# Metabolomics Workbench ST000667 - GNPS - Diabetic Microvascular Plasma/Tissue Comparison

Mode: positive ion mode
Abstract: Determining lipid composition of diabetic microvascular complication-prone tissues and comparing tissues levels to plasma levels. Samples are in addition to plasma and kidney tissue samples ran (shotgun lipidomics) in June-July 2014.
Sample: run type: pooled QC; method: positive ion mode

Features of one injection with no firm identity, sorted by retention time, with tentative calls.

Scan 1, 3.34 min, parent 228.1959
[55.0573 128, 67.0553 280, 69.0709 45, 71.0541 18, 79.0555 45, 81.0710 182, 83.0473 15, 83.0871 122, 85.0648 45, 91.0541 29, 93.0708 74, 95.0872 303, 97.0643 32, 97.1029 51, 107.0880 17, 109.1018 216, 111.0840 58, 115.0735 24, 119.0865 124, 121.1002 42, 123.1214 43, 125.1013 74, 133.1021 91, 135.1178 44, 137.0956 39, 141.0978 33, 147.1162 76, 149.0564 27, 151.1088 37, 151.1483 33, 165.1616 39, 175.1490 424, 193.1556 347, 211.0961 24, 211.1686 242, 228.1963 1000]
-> The ion is C13H26NO2+.

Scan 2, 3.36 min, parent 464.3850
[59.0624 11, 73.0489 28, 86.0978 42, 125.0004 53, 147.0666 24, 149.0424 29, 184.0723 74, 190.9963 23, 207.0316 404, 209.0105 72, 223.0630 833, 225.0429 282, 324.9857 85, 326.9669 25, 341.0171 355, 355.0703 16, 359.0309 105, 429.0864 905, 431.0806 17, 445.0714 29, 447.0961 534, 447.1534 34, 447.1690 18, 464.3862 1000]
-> Reads as siloxane background ion. Estimated probability 0.95.

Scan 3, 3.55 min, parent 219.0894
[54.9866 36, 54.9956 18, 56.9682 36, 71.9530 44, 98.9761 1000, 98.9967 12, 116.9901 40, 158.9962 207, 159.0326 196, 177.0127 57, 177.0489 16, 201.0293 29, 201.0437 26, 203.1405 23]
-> Reads as metal adduct ion. Estimated probability 0.71.

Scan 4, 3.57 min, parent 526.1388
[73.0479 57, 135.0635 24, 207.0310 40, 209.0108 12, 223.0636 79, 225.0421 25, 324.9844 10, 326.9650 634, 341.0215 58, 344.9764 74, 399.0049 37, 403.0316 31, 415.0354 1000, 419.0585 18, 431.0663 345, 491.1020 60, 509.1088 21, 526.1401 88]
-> Reads as siloxane background ion. Estimated probability 0.95.

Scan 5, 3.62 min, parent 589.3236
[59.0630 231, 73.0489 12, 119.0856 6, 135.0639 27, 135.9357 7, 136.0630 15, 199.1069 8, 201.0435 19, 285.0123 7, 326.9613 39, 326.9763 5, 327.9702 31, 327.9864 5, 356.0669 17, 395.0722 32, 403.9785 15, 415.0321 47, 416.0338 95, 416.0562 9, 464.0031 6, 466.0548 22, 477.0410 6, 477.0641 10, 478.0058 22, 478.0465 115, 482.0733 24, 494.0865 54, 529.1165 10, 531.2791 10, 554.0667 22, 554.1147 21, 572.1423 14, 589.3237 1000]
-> Best ion formula, uncertain: C35H45N2O6+. This ion alone may not settle the call.

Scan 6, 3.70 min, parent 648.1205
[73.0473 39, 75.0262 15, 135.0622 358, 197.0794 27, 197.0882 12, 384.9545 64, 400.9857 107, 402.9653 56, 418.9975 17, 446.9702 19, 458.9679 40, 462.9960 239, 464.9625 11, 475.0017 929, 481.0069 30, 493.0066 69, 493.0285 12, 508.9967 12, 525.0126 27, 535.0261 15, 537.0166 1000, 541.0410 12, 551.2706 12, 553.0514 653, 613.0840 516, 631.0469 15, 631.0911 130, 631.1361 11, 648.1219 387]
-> Neutral losses: H2O + NH3 to 613.0840. No formula scored well. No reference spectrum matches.

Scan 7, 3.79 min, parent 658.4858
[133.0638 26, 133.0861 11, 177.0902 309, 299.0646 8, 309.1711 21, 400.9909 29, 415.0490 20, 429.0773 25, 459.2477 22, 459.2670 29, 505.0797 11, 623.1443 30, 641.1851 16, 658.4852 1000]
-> Formula candidates: C36H68NO9+ 0.17. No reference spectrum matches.

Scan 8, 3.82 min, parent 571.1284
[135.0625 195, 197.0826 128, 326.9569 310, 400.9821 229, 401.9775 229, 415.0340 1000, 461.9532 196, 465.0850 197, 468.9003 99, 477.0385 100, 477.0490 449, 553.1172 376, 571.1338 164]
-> Formula candidates: C23H22F3N4O10+ 0.16. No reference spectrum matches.

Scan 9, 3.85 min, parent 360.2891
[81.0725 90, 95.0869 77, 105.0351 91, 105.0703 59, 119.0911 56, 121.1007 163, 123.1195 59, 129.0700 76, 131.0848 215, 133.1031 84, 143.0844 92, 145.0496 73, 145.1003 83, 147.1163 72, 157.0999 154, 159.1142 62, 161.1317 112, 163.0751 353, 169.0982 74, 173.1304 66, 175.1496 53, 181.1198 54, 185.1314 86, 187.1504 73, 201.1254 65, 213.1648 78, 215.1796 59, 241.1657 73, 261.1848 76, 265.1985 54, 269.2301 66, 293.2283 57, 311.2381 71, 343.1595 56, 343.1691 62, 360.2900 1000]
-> Best ion formula, uncertain: C23H38NO2+.

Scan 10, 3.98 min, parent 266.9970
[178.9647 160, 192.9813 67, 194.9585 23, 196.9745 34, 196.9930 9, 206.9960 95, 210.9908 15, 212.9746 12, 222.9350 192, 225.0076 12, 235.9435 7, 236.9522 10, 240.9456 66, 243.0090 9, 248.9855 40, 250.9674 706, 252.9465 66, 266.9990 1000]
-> Reads as inorganic or metal-containing ion. Estimated probability 0.80.

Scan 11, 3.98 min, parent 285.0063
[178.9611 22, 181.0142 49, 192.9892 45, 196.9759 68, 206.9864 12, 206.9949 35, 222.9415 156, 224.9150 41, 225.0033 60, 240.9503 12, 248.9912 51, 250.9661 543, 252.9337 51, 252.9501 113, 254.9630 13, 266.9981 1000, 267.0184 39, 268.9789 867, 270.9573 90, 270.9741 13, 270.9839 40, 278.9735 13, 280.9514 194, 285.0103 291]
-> Reads as inorganic or metal-containing ion. Estimated probability 0.80.

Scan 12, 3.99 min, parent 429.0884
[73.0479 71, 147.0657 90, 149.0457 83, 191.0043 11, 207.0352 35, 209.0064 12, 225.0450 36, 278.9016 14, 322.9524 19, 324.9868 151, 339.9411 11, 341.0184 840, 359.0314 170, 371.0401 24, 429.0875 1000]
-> Reads as siloxane background ion. Estimated probability 0.95.

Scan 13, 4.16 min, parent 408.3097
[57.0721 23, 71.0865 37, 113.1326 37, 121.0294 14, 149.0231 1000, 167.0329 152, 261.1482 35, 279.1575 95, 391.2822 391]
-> Ion C24H42NO4+, likely [M+NH4]+ of C24H38O4; structure open. Likely class: Benzene and substituted derivatives. Estimated probability 0.87.
Chance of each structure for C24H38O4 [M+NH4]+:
  Bis(2-ethylhexyl) terephthalate, CCCCC(CC)COC(=O)c1ccc(C(=O)OCC(CC)CCCC)cc1: 0.30
  bis(2-ethylhexyl) benzene-1,3-dicarboxylate, CCCCC(CC)COC(=O)c1cccc(C(=O)OCC(CC)CCCC)c1: 0.09
  dioctyl benzene-1,4-dicarboxylate, CCCCCCCCOC(=O)c1ccc(C(=O)OCCCCCCCC)cc1: 0.06
  bis(6-methylheptyl) benzene-1,3-dicarboxylate, CC(C)CCCCCOC(=O)c1cccc(C(=O)OCCCCCC(C)C)c1: 0.04
  dioctyl benzene-1,3-dicarboxylate, CCCCCCCCOC(=O)c1cccc(C(=O)OCCCCCCCC)c1: 0.04
  none of these: 0.47
Peak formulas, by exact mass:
  391.2822 = C24H39O4+
  279.1575 = C16H23O4+
  167.0329 = C8H7O4+
  149.0231 = C8H5O3+

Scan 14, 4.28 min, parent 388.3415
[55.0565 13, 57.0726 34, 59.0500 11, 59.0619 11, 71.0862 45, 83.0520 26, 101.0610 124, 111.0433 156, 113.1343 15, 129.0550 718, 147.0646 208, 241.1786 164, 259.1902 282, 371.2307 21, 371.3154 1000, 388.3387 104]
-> Likely Di(2-ethylhexyl) adipate, CCCCC(CC)COC(=O)CCCCC(=O)OCC(CC)CCCC (C22H42O4, [M+NH4]+). Likely class: Fatty Acyls. Estimated probability 0.74.
Chance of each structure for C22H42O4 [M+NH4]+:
  Di(2-ethylhexyl) adipate, CCCCC(CC)COC(=O)CCCCC(=O)OCC(CC)CCCC: 0.74
  Dioctyl adipate, CCCCCCCCOC(=O)CCCCC(=O)OCCCCCCCC: 0.07
  none of these: 0.19
Peak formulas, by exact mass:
  388.3387 = C22H46NO4+ (precursor)
  371.3154 = C22H43O4+
  259.1902 = C14H27O4+
  147.0646 = C6H11O4+
  129.0550 = C6H9O3+
  111.0433 = C6H7O2+
  71.0862 = C5H11+

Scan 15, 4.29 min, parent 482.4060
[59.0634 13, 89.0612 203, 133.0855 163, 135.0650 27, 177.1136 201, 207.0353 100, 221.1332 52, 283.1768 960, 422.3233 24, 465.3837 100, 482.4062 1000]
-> Best ion formula, uncertain: C25H56NO7+. A better scan would help confirm this.
